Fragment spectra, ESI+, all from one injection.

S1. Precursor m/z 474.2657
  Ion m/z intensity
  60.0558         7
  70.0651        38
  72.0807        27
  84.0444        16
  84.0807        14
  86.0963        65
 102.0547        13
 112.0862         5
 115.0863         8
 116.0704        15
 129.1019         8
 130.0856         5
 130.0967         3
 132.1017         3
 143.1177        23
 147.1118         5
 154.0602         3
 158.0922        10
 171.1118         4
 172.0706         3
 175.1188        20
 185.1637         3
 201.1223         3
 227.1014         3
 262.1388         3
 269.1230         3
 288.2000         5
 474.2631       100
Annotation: Fragments with one fitting formula: 158.0922 C6H12N3O2+, 143.1177 C7H15N2O+, 129.1019 C6H13N2O+, 116.0704 C5H10NO2+, 115.0863 C5H11N2O+, 102.0547 C4H8NO2+, 86.0963 C5H12N+, 84.0807 C5H10N+, 84.0444 C4H6NO+, 72.0807 C4H10N+, 70.0651 C4H8N+. Often a marker: 86.0963 (leucine or isoleucine immonium), 84.0807 (lysine or pipecolate immonium), 84.0444 (glutamate or glutamine fragment); isomers are possible. Formula candidates: C19H36N7O7+, score 0.09. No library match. RT = 1.1 min

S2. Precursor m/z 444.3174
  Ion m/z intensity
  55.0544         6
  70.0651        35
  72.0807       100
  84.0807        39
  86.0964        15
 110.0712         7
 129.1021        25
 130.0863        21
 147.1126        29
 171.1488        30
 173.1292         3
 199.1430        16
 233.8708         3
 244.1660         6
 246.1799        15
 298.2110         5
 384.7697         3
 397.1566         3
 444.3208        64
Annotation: Formula candidates: C21H42N5O5+, score 0.58. If right, neutral C21H41N5O5, [M+H]+. If C21H42N5O5+: fragments: 244.1660 C11H22N3O3+, 171.1488 C9H19N2O+, 147.1126 C6H15N2O2+, 130.0863 C6H12NO2+, 129.1021 C6H13N2O+, 110.0712 C5H8N3+, 86.0964 C5H12N+, 84.0807 C5H10N+, 72.0807 C4H10N+, 70.0651 C4H8N+, 55.0544 C4H7+. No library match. RT = 2.0 min

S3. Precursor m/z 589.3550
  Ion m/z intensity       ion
  55.0544         3   C4H7+
  60.0445         6 C2H6NO+
  60.0810         4 C3H10N+
  67.0542         3   C5H7+
  70.0657         2  C4H8N+
  72.0807        33 C4H10N+
  74.9172         3
  84.0807        37 C5H10N+
  85.0648         6  C5H9O+
  86.0962         4 C5H12N+
  87.0552         7 C3H7N2O+
 102.0911         9 C5H12NO+
 111.9460         3
 114.0912         9 C6H12NO+
 129.1026         8 C6H13N2O+
 149.1067         3 C9H13N2+
 155.1185         3 C8H15N2O+
 159.1127        35 C7H15N2O2+
 187.1076         9 C8H15N2O3+
 344.1831         4 C17H28O7+•
 415.3150         3
 490.2852         4 C21H40N5O8+
 589.3549       100 C26H49N6O9+ (precursor)
Annotation: Best ion formula, uncertain: C26H49N6O9+. Another ion of the same compound would help confirm this. RT = 2.4 min

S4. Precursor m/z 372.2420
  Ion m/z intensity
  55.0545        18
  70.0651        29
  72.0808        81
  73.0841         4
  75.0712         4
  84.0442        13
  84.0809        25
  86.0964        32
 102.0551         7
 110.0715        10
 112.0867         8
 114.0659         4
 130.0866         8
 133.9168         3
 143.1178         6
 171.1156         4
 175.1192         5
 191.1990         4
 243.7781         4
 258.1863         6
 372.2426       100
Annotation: Fragments with one fitting formula: 143.1178 C7H15N2O+, 130.0866 C6H12NO2+, 112.0867 C5H10N3+, 110.0715 C5H8N3+, 102.0551 C4H8NO2+, 86.0964 C5H12N+, 84.0809 C5H10N+, 84.0442 C4H6NO+, 72.0808 C4H10N+, 70.0651 C4H8N+, 55.0545 C4H7+. Often a marker: 86.0964 (leucine or isoleucine immonium), 84.0809 (lysine or pipecolate immonium), 84.0442 (glutamate or glutamine fragment); isomers are possible. Formula candidates: C17H34N5O2S+, score 0.14. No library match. RT = 2.6 min

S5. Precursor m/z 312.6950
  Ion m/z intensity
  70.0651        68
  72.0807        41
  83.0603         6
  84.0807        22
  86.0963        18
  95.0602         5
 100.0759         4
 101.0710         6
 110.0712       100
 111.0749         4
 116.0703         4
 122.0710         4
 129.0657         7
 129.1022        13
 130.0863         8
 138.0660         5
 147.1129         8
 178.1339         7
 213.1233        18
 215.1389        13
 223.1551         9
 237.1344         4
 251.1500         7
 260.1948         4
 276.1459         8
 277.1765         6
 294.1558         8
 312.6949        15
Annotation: Fragments with one fitting formula: 110.0712 C5H8N3+, 101.0710 C4H9N2O+, 86.0963 C5H12N+, 84.0807 C5H10N+, 83.0603 C4H7N2+, 72.0807 C4H10N+, 70.0651 C4H8N+. Often a marker: 110.0712 (histidine immonium), 86.0963 (leucine or isoleucine immonium), 84.0807 (lysine or pipecolate immonium); isomers are possible. No formula scored well. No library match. RT = 2.9 min

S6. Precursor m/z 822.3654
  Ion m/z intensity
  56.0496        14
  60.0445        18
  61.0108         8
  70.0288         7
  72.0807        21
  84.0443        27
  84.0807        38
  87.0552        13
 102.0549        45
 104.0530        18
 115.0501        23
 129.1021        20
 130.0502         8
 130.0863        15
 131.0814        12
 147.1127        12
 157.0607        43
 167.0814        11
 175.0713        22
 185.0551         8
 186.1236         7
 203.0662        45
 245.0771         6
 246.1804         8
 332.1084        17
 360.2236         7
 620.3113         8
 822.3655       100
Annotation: Fragments with one fitting formula: 167.0814 C8H11N2O2+, 157.0607 C6H9N2O3+, 147.1127 C6H15N2O2+, 131.0814 C5H11N2O2+, 130.0863 C6H12NO2+, 130.0502 C5H8NO3+, 129.1021 C6H13N2O+, 115.0501 C4H7N2O2+, 102.0549 C4H8NO2+, 87.0552 C3H7N2O+, 84.0807 C5H10N+, 84.0443 C4H6NO+, 72.0807 C4H10N+, 70.0288 C3H4NO+, 60.0445 C2H6NO+, 56.0496 C3H6N+. Often a marker: 84.0807 (lysine or pipecolate immonium), 84.0443 (glutamate or glutamine fragment); isomers are possible. No formula scored well. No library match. RT = 3.1 min

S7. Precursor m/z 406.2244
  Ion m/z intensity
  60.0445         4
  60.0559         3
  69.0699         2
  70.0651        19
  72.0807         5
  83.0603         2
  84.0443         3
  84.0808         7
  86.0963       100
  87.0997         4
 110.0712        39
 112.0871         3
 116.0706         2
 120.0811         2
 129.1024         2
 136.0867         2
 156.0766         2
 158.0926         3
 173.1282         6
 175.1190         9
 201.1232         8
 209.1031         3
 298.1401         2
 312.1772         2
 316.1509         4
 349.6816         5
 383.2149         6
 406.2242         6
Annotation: Fragments with one fitting formula: 173.1282 C8H17N2O2+, 110.0712 C5H8N3+, 86.0963 C5H12N+, 84.0808 C5H10N+, 72.0807 C4H10N+, 70.0651 C4H8N+. Often a marker: 110.0712 (histidine immonium), 86.0963 (leucine or isoleucine immonium), 70.0651 (proline immonium); isomers are possible. No formula scored well. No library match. RT = 3.1 min

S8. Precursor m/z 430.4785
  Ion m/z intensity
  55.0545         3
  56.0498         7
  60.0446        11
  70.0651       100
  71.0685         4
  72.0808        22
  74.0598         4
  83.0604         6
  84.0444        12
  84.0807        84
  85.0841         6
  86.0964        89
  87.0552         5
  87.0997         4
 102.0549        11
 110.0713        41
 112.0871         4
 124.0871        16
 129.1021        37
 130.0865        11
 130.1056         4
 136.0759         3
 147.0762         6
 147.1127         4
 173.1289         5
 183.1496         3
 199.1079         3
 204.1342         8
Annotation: Fragments with one fitting formula: 147.0762 C5H11N2O3+, 130.0865 C6H12NO2+, 129.1021 C6H13N2O+, 124.0871 C6H10N3+, 110.0713 C5H8N3+, 102.0549 C4H8NO2+, 87.0552 C3H7N2O+, 86.0964 C5H12N+, 84.0807 C5H10N+, 84.0444 C4H6NO+, 83.0604 C4H7N2+, 72.0808 C4H10N+, 70.0651 C4H8N+, 60.0446 C2H6NO+, 56.0498 C3H6N+. Often a marker: 110.0713 (histidine immonium), 86.0964 (leucine or isoleucine immonium), 84.0807 (lysine or pipecolate immonium); isomers are possible. No formula scored well. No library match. RT = 3.2 min

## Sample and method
Species: Mus musculus
Instrument: Q Exactive
Sample metadata: material: cecum; extract: 70% methanol
Project: BAAT knockout mouse metabolome
Keywords: Mouse, bile acid, BAAT
